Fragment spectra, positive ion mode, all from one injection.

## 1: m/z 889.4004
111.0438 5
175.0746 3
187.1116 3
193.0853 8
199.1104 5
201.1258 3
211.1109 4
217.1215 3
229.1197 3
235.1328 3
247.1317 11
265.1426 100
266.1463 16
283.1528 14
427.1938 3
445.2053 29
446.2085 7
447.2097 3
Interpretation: Tentative composition C42H65O20+. RT 147 s.
Annotated peaks: 111.0438: C6H7O2+; 193.0853: C11H13O3+; 199.1104: C14H15O+; 211.1109: C15H15O+; 247.1317: C15H19O3+; 265.1426: C15H21O4+; 283.1528: C15H23O5+; 445.2053: C21H33O10+

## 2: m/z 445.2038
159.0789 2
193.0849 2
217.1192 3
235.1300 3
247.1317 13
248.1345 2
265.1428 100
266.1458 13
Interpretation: Likely dihydrophaseic acid 4-O-glucoside, CC(C=CC1(O)C2(C)COC1(C)CC(OC1OC(CO)C(O)C(O)C1O)C2)=CC(=O)O or a close isomer (C21H32O10, [M+H]+). RT 148 s.
Annotated peaks: 247.1317: C15H19O3+; 265.1428: C15H21O4+
Candidates for C21H32O10 [M+H]+, with the chance of each: dihydrophaseic acid 4-O-glucoside, CC(C=CC1(O)C2(C)COC1(C)CC(OC1OC(CO)C(O)C(O)C1O)C2)=CC(=O)O (0.71); CC1C2(OC3OC(CO)C(O)C(O)C3O)CC34CC(=O)OC3(CC(O)C4C)C1(C)CO2 (0.09); other (0.20)

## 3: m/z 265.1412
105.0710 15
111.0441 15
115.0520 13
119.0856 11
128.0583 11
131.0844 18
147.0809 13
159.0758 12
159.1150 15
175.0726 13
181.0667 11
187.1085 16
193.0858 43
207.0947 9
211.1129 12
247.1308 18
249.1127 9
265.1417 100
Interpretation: Tentative composition C15H21O4+. RT 148 s.
Annotated peaks: 105.0710: C8H9+; 111.0441: C6H7O2+; 115.0520: C9H7+; 119.0856: C9H11+; 131.0844: C10H11+; 147.0809: C10H11O+; 159.1150: C12H15+; 175.0726: C11H11O2+ (C4H10O2 lost); 187.1085: C13H15O+ (C2H6O3 lost); 193.0858: C11H13O3+ (C4H8O lost); 211.1129: C15H15O+ (3 H2O lost); 247.1308: C15H19O3+ (H2O lost); 249.1127: C14H17O4+ (CH4 lost); 265.1417: C15H21O4+ precursor

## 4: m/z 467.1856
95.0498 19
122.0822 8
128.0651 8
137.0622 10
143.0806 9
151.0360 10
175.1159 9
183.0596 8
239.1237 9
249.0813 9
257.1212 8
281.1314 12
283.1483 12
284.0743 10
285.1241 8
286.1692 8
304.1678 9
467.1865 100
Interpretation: Tentative composition C21H32NaO10+. This ion alone may not settle the call. RT 149 s.
Annotated peaks: 95.0498: C6H7O+; 151.0360: C6H8NaO3+; 183.0596: C7H12NaO4+; 257.1212: C9H21O8+; 281.1314: C13H22NaO5+; 283.1483: C13H24NaO5+; 467.1865: C21H32NaO10+ precursor

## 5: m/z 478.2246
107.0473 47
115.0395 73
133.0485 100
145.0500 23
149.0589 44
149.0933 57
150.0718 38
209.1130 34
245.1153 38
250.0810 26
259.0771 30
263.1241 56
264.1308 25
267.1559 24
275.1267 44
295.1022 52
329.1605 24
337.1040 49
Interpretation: Tentative composition C21H36NO11+. A better scan would help confirm this. RT 151 s.
Annotated peaks: 107.0473: C7H7O+; 115.0395: C5H7O3+; 133.0485: C5H9O4+; 145.0500: C6H9O4+; 149.0589: C9H9O2+; 245.1153: C15H17O3+; 259.0771: C11H15O7+; 267.1559: C15H23O4+; 295.1022: C11H19O9+

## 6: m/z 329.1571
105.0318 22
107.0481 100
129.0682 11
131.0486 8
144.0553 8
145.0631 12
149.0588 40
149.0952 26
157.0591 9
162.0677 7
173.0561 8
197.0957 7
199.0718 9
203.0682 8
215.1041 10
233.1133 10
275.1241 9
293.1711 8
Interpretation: Tentative composition C16H25O7+. RT 151 s.
Annotated peaks: 105.0318: C7H5O+; 107.0481: C7H7O+; 129.0682: C10H9+; 131.0486: C9H7O+; 145.0631: C10H9O+; 149.0588: C9H9O2+; 149.0952: C10H13O+; 197.0957: C14H13O+; 215.1041: C14H15O2+; 233.1133: C14H17O3+ (C2H8O4 lost); 275.1241: C16H19O4+ (3 H2O lost)
Candidates for C16H24O7 [M+H]+, with the chance of each: Rhododendrin, CC(CCc1ccc(O)cc1)OC1OC(CO)C(O)C(O)C1O (0.24); CC(O)CCc1ccc(OC2OC(CO)C(O)C(O)C2O)cc1 (0.10); other (0.66)

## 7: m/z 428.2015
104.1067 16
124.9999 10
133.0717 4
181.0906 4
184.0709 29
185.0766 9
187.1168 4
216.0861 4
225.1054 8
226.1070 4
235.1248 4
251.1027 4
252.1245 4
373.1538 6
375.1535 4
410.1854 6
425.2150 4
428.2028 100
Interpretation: A weak lead: LPC 9:1;O2, C17H34NO9P, [M+H]+. A better scan would help confirm this. RT 153 s.
Annotated peaks: 104.1067: C5H14NO+; 124.9999: C2H6O4P+; 184.0709: C5H15NO4P+; 216.0861: C9H14NO5+; 251.1027: C10H20O5P+; 375.1535: C17H28O7P+ (2 H2O + NH3 lost); 428.2028: C17H35NO9P+ precursor

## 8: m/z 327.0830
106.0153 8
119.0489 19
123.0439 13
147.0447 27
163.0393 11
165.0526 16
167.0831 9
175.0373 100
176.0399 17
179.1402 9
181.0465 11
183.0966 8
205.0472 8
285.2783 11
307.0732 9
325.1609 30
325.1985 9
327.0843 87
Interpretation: Tentative composition C18H15O6+. A better scan would help confirm this. RT 154 s.
Annotated peaks: 119.0489: C8H7O+; 123.0439: C7H7O2+; 147.0447: C9H7O2+; 163.0393: C9H7O3+; 165.0526: C9H9O3+; 167.0831: C13H11+; 175.0373: C10H7O3+; 181.0465: C9H9O4+; 205.0472: C11H9O4+; 327.0843: C18H15O6+ precursor

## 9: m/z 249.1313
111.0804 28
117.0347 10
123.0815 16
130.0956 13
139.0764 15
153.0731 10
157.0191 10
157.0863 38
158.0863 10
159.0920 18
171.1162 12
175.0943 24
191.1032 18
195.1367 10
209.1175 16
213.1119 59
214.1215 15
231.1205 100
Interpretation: A weak lead: MG 8:1;O2, C11H20O6, [M+H]+. A better scan would help confirm this. RT 155 s.
Annotated peaks: 111.0804: C7H11O+; 117.0347: C8H5O+; 123.0815: C8H11O+; 139.0764: C8H11O2+; 153.0731: C5H13O5+ (C6H8O lost); 157.0863: C8H13O3+ (C3H8O3 lost); 175.0943: C8H15O4+ (C3H6O2 lost); 213.1119: C11H17O4+ (2 H2O lost); 231.1205: C11H19O5+ (H2O lost)

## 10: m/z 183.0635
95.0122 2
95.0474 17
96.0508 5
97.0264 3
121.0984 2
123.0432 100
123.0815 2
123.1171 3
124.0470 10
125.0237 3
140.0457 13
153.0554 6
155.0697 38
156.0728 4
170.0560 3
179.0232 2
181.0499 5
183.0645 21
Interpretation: Tentatively Syringaldehyde, COc1cc(C=O)cc(OC)c1O (C9H10O4, [M+H]+). RT 155 s.
Annotated peaks: 95.0474: C6H7O+ (C3H4O3 lost); 123.0432: C7H7O2+ (C2H4O2 lost); 153.0554: C8H9O3+ (CH2O lost); 155.0697: C8H11O3+ (CO lost); 183.0645: C9H11O4+ precursor
Candidates for C9H10O4 [M+H]+, with the chance of each: Syringaldehyde, COc1cc(C=O)cc(OC)c1O (0.69); other (0.31)

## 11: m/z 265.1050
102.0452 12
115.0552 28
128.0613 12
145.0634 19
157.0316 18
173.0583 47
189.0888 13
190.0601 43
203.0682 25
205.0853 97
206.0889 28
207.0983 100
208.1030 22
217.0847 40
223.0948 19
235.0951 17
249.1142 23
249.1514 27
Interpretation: Tentative composition C14H17O5+. Possibly formed in the source. RT 157 s.
Annotated peaks: 115.0552: C9H7+; 145.0634: C10H9O+; 173.0583: C11H9O2+ (C3H8O3 lost); 189.0888: C12H13O2+ (C2H4O3 lost); 203.0682: C12H11O3+ (C2H6O2 lost); 205.0853: C12H13O3+ (C2H4O2 lost); 207.0983: C12H15O3+ (C2H2O2 lost); 217.0847: C13H13O3+ (CH4O2 lost); 223.0948: C12H15O4+ (C2H2O lost); 235.0951: C13H15O4+ (CH2O lost)

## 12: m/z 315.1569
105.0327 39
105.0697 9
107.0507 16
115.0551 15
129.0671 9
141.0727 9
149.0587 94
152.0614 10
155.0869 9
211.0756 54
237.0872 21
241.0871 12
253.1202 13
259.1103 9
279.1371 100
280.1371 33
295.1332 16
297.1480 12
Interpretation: Likely calcium adduct ion: CaC13H27N2O4+. RT 160 s.

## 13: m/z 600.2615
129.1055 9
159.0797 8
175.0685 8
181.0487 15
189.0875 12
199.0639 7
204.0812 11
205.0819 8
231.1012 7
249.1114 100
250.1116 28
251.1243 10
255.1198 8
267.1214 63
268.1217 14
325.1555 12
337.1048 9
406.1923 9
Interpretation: Likely Lyoniresinol 9'-glucoside, COc1cc(C2c3c(cc(OC)c(O)c3OC)CC(CO)C2COC2OC(CO)C(O)C(O)C2O)cc(OC)c1O or a close isomer (C28H38O13, [M+NH4]+). RT 160 s.
Annotated peaks: 159.0797: C11H11O+; 181.0487: C9H9O4+; 204.0812: C15H10N+; 231.1012: C14H15O3+; 249.1114: C14H17O4+; 251.1243: C14H19O4+; 255.1198: C13H19O5+; 267.1214: C14H19O5+; 325.1555: C24H21O+; 406.1923: C14H32NO12+
Candidates for C28H38O13 [M+NH4]+, with the chance of each: Lyoniresinol 9'-glucoside, COc1cc(C2c3c(cc(OC)c(O)c3OC)CC(CO)C2COC2OC(CO)C(O)C(O)C2O)cc(OC)c1O (0.34); Lyoniresinol 9-glucoside, COc1cc(C2c3c(cc(OC)c(O)c3OC)CC(COC3OC(CO)C(O)C(O)C3O)C2CO)cc(OC)c1O (0.24); COc1cc(C2c3c(cc(OC)c(OC)c3O)CC(COC3OC(CO)C(O)C(O)C3O)C2CO)cc(O)c1OC (0.10); COc1cc(C2c3c(cc(OC)c(OC)c3O)CC(CO)C2COC2OC(CO)C(O)C(O)C2O)cc(OC)c1O (0.05); COc1cc(C2c3cc(OC)c(OC)c(O)c3CC(CO)C2CO)cc(OC)c1OC1OC(CO)C(O)C(O)C1O (0.03); other (0.24)

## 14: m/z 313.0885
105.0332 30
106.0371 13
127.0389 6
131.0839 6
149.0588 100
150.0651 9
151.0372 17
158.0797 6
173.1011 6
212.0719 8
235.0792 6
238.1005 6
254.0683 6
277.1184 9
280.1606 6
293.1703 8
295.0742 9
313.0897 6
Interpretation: Tentative composition C14H17O8+. A better scan would help confirm this. RT 162 s.
Annotated peaks: 105.0332: C7H5O+; 127.0389: C6H7O3+; 131.0839: C10H11+; 149.0588: C9H9O2+; 151.0372: C8H7O3+; 313.0897: C14H17O8+ precursor

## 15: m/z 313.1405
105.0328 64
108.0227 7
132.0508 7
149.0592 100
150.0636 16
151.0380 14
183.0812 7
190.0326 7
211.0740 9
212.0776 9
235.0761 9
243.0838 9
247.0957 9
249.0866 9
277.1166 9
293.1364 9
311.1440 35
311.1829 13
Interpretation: Tentative composition C19H21O4+. A better scan would help confirm this. RT 163 s.
Annotated peaks: 105.0328: C7H5O+; 149.0592: C9H9O2+; 151.0380: C8H7O3+; 183.0812: C13H11O+; 211.0740: C14H11O2+; 235.0761: C16H11O2+ (C3H10O2 lost); 247.0957: C14H15O4+ (C5H6 lost); 249.0866: C17H13O2+ (C2H8O2 lost)

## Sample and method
Organism: Homo sapiens
Acquired on: maXis
Preparation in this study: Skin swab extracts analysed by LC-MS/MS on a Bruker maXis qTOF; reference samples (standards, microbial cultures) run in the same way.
Material: skin swab
Study: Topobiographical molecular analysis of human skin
